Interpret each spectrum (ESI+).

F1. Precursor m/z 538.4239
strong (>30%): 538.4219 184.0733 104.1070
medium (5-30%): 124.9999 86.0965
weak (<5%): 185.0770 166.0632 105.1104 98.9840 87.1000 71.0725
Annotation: C28H61NO6P+; most likely C28H60NO6P as [M+H]+. No structure assigned. Likely class: Glycerophospholipids. Elutes at 16.2 min.
Assigned peaks: m/z 86.0965 C5H12N+; m/z 104.1070 C5H14NO+; m/z 124.9999 C2H6O4P+; m/z 538.4219 precursor

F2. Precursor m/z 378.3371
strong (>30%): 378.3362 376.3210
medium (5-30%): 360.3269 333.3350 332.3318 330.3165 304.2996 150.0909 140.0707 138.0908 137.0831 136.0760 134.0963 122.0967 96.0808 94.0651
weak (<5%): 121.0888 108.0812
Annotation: C24H44NO2+; most likely C24H43NO2 as [M+H]+. No structure assigned. Elutes at 16.2 min.
Assigned peaks: m/z 94.0651 C6H8N+; m/z 96.0808 C6H10N+; m/z 108.0812 C7H10N+; m/z 121.0888 C8H11N+•; m/z 122.0967 C8H12N+; m/z 134.0963 C9H12N+; m/z 136.0760 C8H10NO+; m/z 137.0831 C8H11NO+•; m/z 138.0908 C8H12NO+; m/z 140.0707 C7H10NO2+; m/z 150.0909 C9H12NO+; m/z 304.2996 C21H38N+ loss of C3H6O2; m/z 330.3165 C23H40N+ loss of CH4O2; m/z 332.3318 C23H42N+ loss of CH2O2; m/z 360.3269 C24H42NO+ loss of H2O; m/z 378.3362 precursor

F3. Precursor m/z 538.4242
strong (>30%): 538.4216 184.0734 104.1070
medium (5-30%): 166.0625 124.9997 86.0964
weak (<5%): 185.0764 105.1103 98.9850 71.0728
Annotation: C28H61NO6P+; most likely C28H60NO6P as [M+H]+. No structure assigned. Likely class: Glycerophospholipids. Elutes at 16.2 min.
Assigned peaks: m/z 86.0964 C5H12N+; m/z 104.1070 C5H14NO+; m/z 124.9997 C2H6O4P+; m/z 166.0625 C5H13NO3P+; m/z 538.4216 precursor

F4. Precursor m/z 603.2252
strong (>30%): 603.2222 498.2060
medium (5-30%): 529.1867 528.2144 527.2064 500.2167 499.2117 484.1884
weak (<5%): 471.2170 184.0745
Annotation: Ion formula probably C35H31N4O6+. Elutes at 16.4 min.
Candidates for C35H30N4O6 [M+H]+, with the chance of each: C=CC1=C(C)C2=NC1=CC1=C(C)C3=C(O)C(O)(C(=O)OC)C(=C4N=C(C=c5[nH]c(c(C=C)c5C)=C2)C(C)=C4C=CC(=O)O)C3=N1, p=0.46; not listed, p=0.54
Assigned peaks: m/z 498.2060 C34H28NO3+; m/z 527.2064 C33H27N4O3+ loss of C2H4O3; m/z 529.1867 C32H25N4O4+ loss of C3H6O2; m/z 603.2222 precursor

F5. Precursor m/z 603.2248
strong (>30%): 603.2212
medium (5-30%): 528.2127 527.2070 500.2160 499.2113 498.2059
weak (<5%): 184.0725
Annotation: Ion formula probably C35H31N4O6+. Elutes at 16.4 min.
Candidates for C35H30N4O6 [M+H]+, with the chance of each: C=CC1=C(C)C2=NC1=CC1=C(C)C3=C(O)C(O)(C(=O)OC)C(=C4N=C(C=c5[nH]c(c(C=C)c5C)=C2)C(C)=C4C=CC(=O)O)C3=N1, p=0.46; not listed, p=0.54
Assigned peaks: m/z 498.2059 C34H28NO3+; m/z 527.2070 C33H27N4O3+ loss of C2H4O3; m/z 603.2212 precursor

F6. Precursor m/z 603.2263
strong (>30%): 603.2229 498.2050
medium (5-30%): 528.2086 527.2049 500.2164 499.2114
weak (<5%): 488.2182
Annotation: Ion formula probably C35H31N4O6+. Elutes at 16.4 min.

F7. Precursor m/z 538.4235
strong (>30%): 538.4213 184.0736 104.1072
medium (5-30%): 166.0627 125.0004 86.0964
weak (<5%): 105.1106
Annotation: C28H61NO6P+; most likely C28H60NO6P as [M+H]+. No structure assigned. Likely class: Glycerophospholipids. Elutes at 16.4 min.
Assigned peaks: m/z 86.0964 C5H12N+; m/z 104.1072 C5H14NO+; m/z 125.0004 C2H6O4P+; m/z 166.0627 C5H13NO3P+; m/z 538.4213 precursor

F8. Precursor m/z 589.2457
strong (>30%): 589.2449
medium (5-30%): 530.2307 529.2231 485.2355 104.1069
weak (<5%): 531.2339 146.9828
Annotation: Losses from the precursor: C2H4O2 to 529.2231. Low-mass fragments fit 104.1069 C5H14NO+. Possible markers: 104.1069 (choline). No formula scored well. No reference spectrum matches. Elutes at 16.5 min.

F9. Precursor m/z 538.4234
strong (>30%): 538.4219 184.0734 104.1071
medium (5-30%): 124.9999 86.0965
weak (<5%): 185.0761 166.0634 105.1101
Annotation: C28H61NO6P+; most likely C28H60NO6P as [M+H]+. No structure assigned. Likely class: Glycerophospholipids. Elutes at 16.5 min.
Assigned peaks: m/z 86.0965 C5H12N+; m/z 104.1071 C5H14NO+; m/z 124.9999 C2H6O4P+; m/z 166.0634 C5H13NO3P+; m/z 538.4219 precursor

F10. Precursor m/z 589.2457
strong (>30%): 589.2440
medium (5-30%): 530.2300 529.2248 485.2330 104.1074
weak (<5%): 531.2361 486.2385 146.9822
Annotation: Losses from the precursor: C2H4O2 to 529.2248. Low-mass fragments fit 104.1074 C5H14NO+. Possible markers: 104.1074 (choline). No formula scored well. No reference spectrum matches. Elutes at 16.5 min.

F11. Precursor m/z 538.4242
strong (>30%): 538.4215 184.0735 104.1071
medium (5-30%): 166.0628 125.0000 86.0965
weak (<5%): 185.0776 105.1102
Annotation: C28H61NO6P+; most likely C28H60NO6P as [M+H]+. No structure assigned. Likely class: Glycerophospholipids. Elutes at 16.5 min.
Assigned peaks: m/z 86.0965 C5H12N+; m/z 104.1071 C5H14NO+; m/z 125.0000 C2H6O4P+; m/z 166.0628 C5H13NO3P+; m/z 538.4215 precursor

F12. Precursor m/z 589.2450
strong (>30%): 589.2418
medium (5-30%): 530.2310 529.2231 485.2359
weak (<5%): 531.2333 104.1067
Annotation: Losses from the precursor: C2H4O2 to 529.2231. Low-mass fragments fit 104.1067 C5H14NO+. Possible markers: 104.1067 (choline). No formula scored well. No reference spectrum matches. Elutes at 16.5 min.

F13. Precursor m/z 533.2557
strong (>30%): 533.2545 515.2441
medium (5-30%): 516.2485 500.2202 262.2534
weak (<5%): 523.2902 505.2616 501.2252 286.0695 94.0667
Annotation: C33H33N4O3+; most likely C33H32N4O3 as [M+H]+. No structure assigned. Likely class: Tetrapyrroles and derivatives. This scan alone may not settle the call. Elutes at 16.6 min.
Assigned peaks: m/z 500.2202 C32H28N4O2+•; m/z 505.2616 C32H33N4O2+ loss of CO; m/z 515.2441 C33H31N4O2+ loss of H2O; m/z 533.2545 precursor

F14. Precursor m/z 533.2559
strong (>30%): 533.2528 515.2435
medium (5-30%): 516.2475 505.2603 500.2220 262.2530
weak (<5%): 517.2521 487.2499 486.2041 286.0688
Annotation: C33H33N4O3+; most likely C33H32N4O3 as [M+H]+. No structure assigned. Likely class: Tetrapyrroles and derivatives. This scan alone may not settle the call. Elutes at 16.6 min.
Assigned peaks: m/z 487.2499 C32H31N4O+ loss of CH2O2; m/z 500.2220 C32H28N4O2+•; m/z 505.2603 C32H33N4O2+ loss of CO; m/z 515.2435 C33H31N4O2+ loss of H2O; m/z 533.2528 precursor

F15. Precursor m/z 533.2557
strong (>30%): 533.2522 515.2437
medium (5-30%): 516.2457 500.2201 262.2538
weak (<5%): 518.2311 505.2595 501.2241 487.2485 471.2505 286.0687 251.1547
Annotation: C33H33N4O3+; most likely C33H32N4O3 as [M+H]+. No structure assigned. Likely class: Tetrapyrroles and derivatives. This scan alone may not settle the call. Elutes at 16.7 min.
Assigned peaks: m/z 487.2485 C32H31N4O+ loss of CH2O2; m/z 500.2201 C32H28N4O2+•; m/z 505.2595 C32H33N4O2+ loss of CO; m/z 515.2437 C33H31N4O2+ loss of H2O; m/z 533.2522 precursor

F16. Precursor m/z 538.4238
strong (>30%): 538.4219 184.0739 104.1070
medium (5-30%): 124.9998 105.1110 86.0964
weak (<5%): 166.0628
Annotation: C28H61NO6P+; most likely C28H60NO6P as [M+H]+. No structure assigned. Elutes at 16.7 min.
Assigned peaks: m/z 86.0964 C5H12N+; m/z 104.1070 C5H14NO+; m/z 124.9998 C2H6O4P+; m/z 538.4219 precursor

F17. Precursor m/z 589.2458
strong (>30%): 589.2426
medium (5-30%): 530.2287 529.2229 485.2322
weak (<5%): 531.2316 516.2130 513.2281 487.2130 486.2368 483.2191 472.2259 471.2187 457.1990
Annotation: Ion formula probably C35H33N4O5+. Elutes at 16.7 min.

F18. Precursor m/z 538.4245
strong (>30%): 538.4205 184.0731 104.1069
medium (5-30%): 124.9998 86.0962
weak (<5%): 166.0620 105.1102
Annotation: C28H61NO6P+; most likely C28H60NO6P as [M+H]+. No structure assigned. Likely class: Glycerophospholipids. Elutes at 16.7 min.
Assigned peaks: m/z 86.0962 C5H12N+; m/z 104.1069 C5H14NO+; m/z 124.9998 C2H6O4P+; m/z 166.0620 C5H13NO3P+; m/z 538.4205 precursor

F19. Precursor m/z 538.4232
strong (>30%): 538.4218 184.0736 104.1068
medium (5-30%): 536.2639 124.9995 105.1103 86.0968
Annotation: C28H61NO6P+; most likely C28H60NO6P as [M+H]+. No structure assigned. Likely class: Glycerophospholipids. Elutes at 16.7 min.
Assigned peaks: m/z 86.0968 C5H12N+; m/z 104.1068 C5H14NO+; m/z 124.9995 C2H6O4P+; m/z 538.4218 precursor

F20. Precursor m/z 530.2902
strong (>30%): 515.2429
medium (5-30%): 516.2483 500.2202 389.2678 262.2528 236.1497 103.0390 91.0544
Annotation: Low-mass fragments fit 103.0390 C4H7O3+, 91.0544 C7H7+. No formula scored well. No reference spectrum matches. Elutes at 16.8 min.

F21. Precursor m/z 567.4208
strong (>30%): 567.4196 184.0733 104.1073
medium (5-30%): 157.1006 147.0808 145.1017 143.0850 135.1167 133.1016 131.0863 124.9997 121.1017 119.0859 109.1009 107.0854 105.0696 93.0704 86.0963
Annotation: Low-mass fragments fit 157.1006 C12H13+, 145.1017 C11H13+, 143.0850 C11H11+, 135.1167 C10H15+, 133.1016 C10H13+, 131.0863 C10H11+, 121.1017 C9H13+, 119.0859 C9H11+, 109.1009 C8H13+, 107.0854 C8H11+, 105.0696 C8H9+, 104.1073 C5H14NO+, 93.0704 C7H9+, 86.0963 C5H12N+. Possible markers: 104.1073 (choline). No formula scored well. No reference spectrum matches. Elutes at 16.8 min.

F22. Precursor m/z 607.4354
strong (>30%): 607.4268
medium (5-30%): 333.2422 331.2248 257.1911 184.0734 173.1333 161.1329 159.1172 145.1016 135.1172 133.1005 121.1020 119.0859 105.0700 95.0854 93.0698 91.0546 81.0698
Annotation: Low-mass fragments fit 173.1333 C13H17+, 161.1329 C12H17+, 159.1172 C12H15+, 145.1016 C11H13+, 135.1172 C10H15+, 133.1005 C10H13+, 119.0859 C9H11+, 105.0700 C8H9+, 95.0854 C7H11+, 93.0698 C7H9+, 91.0546 C7H7+, 81.0698 C6H9+. Possible markers: 91.0546 (benzyl or tropylium). No formula scored well. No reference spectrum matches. Elutes at 16.8 min.

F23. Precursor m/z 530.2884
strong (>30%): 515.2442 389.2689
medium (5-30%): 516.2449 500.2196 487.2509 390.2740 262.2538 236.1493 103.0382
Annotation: Losses from the precursor: C2H8NO4P to 389.2689. Low-mass fragments fit 103.0382 C4H7O3+. No formula scored well. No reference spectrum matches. Elutes at 16.8 min.

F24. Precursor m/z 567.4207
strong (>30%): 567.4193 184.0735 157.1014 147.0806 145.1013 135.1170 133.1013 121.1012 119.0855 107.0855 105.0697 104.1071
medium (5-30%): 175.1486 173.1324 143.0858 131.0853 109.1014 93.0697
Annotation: A weak lead: LPC 21:0, C29H60NO7P, [M+H]+. What was isolated is the M+1 isotope of that ion. Elutes at 16.8 min.

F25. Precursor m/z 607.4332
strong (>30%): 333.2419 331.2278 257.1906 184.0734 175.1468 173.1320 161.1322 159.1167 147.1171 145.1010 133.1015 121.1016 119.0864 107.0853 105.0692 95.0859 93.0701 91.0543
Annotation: Low-mass fragments fit 173.1320 C13H17+, 161.1322 C12H17+, 159.1167 C12H15+, 147.1171 C11H15+, 145.1010 C11H13+, 133.1015 C10H13+, 121.1016 C9H13+, 107.0853 C8H11+, 105.0692 C8H9+, 95.0859 C7H11+, 93.0701 C7H9+, 91.0543 C7H7+. Possible markers: 91.0543 (benzyl or tropylium). Candidate ion formulas, none certain: C39H59O5+, score 0.13. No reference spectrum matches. Elutes at 16.8 min.

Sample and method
Organism: Orbicella faveolata
MS platform: impact II
Preparation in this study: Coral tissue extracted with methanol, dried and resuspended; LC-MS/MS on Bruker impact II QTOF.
Sample metadata: time: Winter; health: healthy (SCTLD absent); setting: ECA; material: coral tissue extract
Project: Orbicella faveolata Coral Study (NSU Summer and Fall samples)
